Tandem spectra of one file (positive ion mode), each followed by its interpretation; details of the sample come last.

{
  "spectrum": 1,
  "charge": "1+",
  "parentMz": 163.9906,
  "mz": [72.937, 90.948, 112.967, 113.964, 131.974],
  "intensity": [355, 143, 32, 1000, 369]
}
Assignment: Likely inorganic or metal-containing ion. Estimated probability 0.80. tR 720 s.

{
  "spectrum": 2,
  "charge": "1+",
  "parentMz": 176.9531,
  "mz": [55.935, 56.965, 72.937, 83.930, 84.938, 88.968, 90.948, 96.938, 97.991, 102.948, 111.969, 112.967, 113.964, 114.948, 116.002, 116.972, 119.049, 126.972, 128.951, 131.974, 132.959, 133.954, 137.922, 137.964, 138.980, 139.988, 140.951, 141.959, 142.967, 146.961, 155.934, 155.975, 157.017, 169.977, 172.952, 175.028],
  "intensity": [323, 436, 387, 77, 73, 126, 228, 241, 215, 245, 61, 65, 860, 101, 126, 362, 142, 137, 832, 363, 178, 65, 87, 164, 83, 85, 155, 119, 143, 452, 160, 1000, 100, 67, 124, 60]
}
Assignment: Likely inorganic or metal-containing ion. Estimated probability 0.80. tR 721 s.

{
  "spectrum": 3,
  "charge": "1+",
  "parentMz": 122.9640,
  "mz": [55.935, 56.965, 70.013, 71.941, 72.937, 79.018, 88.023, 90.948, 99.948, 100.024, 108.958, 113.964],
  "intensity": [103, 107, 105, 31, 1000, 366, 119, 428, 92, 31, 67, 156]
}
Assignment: Likely inorganic or metal-containing ion. Estimated probability 0.80. tR 722 s.

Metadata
Acquired on: Q Exactive
Method: C18 RP, positive, Q Exactive
Run type: blank
Study: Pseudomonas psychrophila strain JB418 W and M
Tags: bacteria, cheese culture
MassIVE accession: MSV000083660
